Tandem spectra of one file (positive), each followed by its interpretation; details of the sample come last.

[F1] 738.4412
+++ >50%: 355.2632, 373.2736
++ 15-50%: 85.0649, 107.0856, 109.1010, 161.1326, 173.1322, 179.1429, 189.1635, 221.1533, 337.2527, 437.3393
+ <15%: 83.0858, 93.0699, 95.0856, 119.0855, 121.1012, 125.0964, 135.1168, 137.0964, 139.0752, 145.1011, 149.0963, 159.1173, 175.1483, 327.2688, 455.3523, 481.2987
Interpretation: Fragments with one fitting formula: 173.1322 C13H17+, 161.1326 C12H17+, 159.1173 C12H15+, 149.0963 C10H13O+, 137.0964 C9H13O+, 135.1168 C10H15+, 125.0964 C8H13O+, 119.0855 C9H11+, 109.1010 C8H13+, 107.0856 C8H11+, 95.0856 C7H11+, 85.0649 C5H9O+, 83.0858 C6H11+. Formula candidates: C39H64NO12+ (score 0.21, explains 100%); C32H69NO15P+ (score 0.09, explains 100%). Observed at 4.3 min.

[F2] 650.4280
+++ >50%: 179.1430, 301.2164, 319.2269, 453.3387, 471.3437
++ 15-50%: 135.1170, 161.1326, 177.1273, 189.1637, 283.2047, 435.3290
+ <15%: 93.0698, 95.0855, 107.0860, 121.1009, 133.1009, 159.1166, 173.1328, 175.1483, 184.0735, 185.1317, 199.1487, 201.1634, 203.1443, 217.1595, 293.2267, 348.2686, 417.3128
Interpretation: Ion formula probably C36H60NO9+. Confidence 0.57. Observed at 4.9 min.
Peak formulas, by exact mass: 348.2686 C25H34N+; 319.2269 C20H31O3+; 301.2164 C20H29O2+; 293.2267 C22H29+; 283.2047 C20H27O+; 217.1595 C15H21O+; 201.1634 C15H21+; 199.1487 C15H19+; 189.1637 C14H21+; 185.1317 C14H17+; 179.1430 C12H19O+; 177.1273 C12H17O+; 175.1483 C13H19+; 173.1328 C13H17+; 161.1326 C12H17+; 159.1166 C12H15+; 135.1170 C10H15+; 133.1009 C10H13+; 107.0860 C8H11+; 95.0855 C7H11+; 93.0698 C7H9+

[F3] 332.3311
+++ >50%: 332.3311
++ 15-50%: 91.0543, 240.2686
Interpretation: [M]+ of C23H42N: Benzyl-dimethyl-tetradecylammonium, CCCCCCCCCCCCCC[N+](C)(C)Cc1ccccc1, or an isomer much like it. Class: Benzene and substituted derivatives. Confidence 0.97. Observed at 5.7 min.
Peak formulas, by exact mass: 332.3311 C23H42N+ precursor; 240.2686 C16H34N+ (loss of C7H8); 91.0543 C7H7+
Ranked candidates for C23H42N [M]+: 97% Benzyl-dimethyl-tetradecylammonium, CCCCCCCCCCCCCC[N+](C)(C)Cc1ccccc1; 3% none of these

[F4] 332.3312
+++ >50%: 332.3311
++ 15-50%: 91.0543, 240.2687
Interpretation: [M]+ of C23H42N: Benzyl-dimethyl-tetradecylammonium, CCCCCCCCCCCCCC[N+](C)(C)Cc1ccccc1, or an isomer much like it. Class: Benzene and substituted derivatives. Confidence 0.97. Observed at 5.8 min.
Peak formulas, by exact mass: 332.3311 C23H42N+ precursor; 240.2687 C16H34N+ (loss of C7H8); 91.0543 C7H7+
Ranked candidates for C23H42N [M]+: 97% Benzyl-dimethyl-tetradecylammonium, CCCCCCCCCCCCCC[N+](C)(C)Cc1ccccc1; 3% none of these

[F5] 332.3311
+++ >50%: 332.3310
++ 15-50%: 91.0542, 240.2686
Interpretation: [M]+ of C23H42N: Benzyl-dimethyl-tetradecylammonium, CCCCCCCCCCCCCC[N+](C)(C)Cc1ccccc1, or an isomer much like it. Class: Benzene and substituted derivatives. Confidence 0.97. Observed at 5.9 min.
Peak formulas, by exact mass: 332.3310 C23H42N+ precursor; 240.2686 C16H34N+ (loss of C7H8); 91.0542 C7H7+
Ranked candidates for C23H42N [M]+: 97% Benzyl-dimethyl-tetradecylammonium, CCCCCCCCCCCCCC[N+](C)(C)Cc1ccccc1; 3% none of these

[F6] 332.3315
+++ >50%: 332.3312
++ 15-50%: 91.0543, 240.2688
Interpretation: [M]+ of C23H42N: Benzyl-dimethyl-tetradecylammonium, CCCCCCCCCCCCCC[N+](C)(C)Cc1ccccc1, or an isomer much like it. Class: Benzene and substituted derivatives. Confidence 0.97. Observed at 6.0 min.
Peak formulas, by exact mass: 332.3312 C23H42N+ precursor; 240.2688 C16H34N+ (loss of C7H8); 91.0543 C7H7+
Ranked candidates for C23H42N [M]+: 97% Benzyl-dimethyl-tetradecylammonium, CCCCCCCCCCCCCC[N+](C)(C)Cc1ccccc1; 3% none of these

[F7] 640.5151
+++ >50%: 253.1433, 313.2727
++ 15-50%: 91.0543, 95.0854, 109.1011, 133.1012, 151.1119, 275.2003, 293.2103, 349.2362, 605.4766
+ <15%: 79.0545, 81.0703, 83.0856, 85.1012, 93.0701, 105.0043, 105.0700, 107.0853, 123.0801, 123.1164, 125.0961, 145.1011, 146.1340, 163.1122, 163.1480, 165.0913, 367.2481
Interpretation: Ion formula probably C37H70NO7+. Observed at 6.5 min.
Peak formulas, by exact mass: 605.4766 C37H65O6+ (loss of H2O + NH3); 367.2481 C21H35O5+; 349.2362 C21H33O4+; 313.2727 C19H37O3+; 293.2103 C18H29O3+; 275.2003 C18H27O2+; 253.1433 C14H21O4+; 165.0913 C10H13O2+; 163.1480 C12H19+; 163.1122 C11H15O+; 151.1119 C10H15O+; 145.1011 C11H13+; 133.1012 C10H13+; 125.0961 C8H13O+; 123.1164 C9H15+; 123.0801 C8H11O+; 109.1011 C8H13+; 107.0853 C8H11+; 105.0700 C8H9+; 95.0854 C7H11+; 93.0701 C7H9+; 91.0543 C7H7+; 85.1012 C6H13+; 83.0856 C6H11+; 81.0703 C6H9+; 79.0545 C6H7+

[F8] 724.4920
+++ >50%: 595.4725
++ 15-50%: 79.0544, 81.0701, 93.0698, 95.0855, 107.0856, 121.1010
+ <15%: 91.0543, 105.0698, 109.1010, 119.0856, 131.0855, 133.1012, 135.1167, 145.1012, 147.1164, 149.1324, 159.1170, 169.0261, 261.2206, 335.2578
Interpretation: Ion formula probably C40H71NO8P+. Confidence 0.86. Observed at 6.6 min.
Peak formulas, by exact mass: 335.2578 C21H35O3+; 261.2206 C18H29O+; 169.0261 C4H10O5P+; 159.1170 C12H15+; 149.1324 C11H17+; 147.1164 C11H15+; 145.1012 C11H13+; 135.1167 C10H15+; 133.1012 C10H13+; 131.0855 C10H11+; 119.0856 C9H11+; 109.1010 C8H13+; 107.0856 C8H11+; 105.0698 C8H9+; 95.0855 C7H11+; 93.0698 C7H9+; 91.0543 C7H7+; 81.0701 C6H9+; 79.0544 C6H7+

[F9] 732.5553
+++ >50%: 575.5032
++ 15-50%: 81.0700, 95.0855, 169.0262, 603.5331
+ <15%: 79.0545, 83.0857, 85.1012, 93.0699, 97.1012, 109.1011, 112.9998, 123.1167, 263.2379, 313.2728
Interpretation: C40H79NO8P+; most likely C40H75O8P as [M+NH4]+. No structure assigned. Class: Glycerophospholipids. Confidence 0.98. Observed at 7.3 min.
Peak formulas, by exact mass: 603.5331 C39H71O4+; 575.5032 C37H67O4+; 313.2728 C19H37O3+; 263.2379 C18H31O+; 169.0262 C4H10O5P+; 123.1167 C9H15+; 112.9998 CH6O4P+; 109.1011 C8H13+; 97.1012 C7H13+; 95.0855 C7H11+; 93.0699 C7H9+; 85.1012 C6H13+; 83.0857 C6H11+; 81.0700 C6H9+; 79.0545 C6H7+
Ranked candidates for C40H75O8P [M+NH4]+: 30% CCCCCC=CCC=CCCCCCCCC(=O)OC(COC(=O)CCCCCCCCCCCCCCC)COP(=O)(O)OCCC; 15% CCCCCC=CCC=CCCCCCCCCCC(=O)OC(COC(=O)CCCCCCCCCCCCCCC)COP(=O)(O)OC; 12% CCCCCCCCC=CCCCCCCCC(=O)OCC(COP(=O)(O)OC)OC(=O)CCCCCCCC=CCCCCCCCC; 43% none of these

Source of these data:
Sample origin: Cucumis melo and Pseudomonas chlororaphis
Mass spectrometer: Q Exactive
Study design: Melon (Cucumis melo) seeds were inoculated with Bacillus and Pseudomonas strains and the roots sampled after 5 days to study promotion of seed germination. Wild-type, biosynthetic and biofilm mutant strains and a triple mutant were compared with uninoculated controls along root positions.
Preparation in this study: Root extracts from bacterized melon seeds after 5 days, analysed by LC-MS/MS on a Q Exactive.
Sample metadata: material: seed root; time: 5 days; strain: FZB42; setting: root position: inicio
Project: Bacterized roots 3
Tags: bacterial interactions
MassIVE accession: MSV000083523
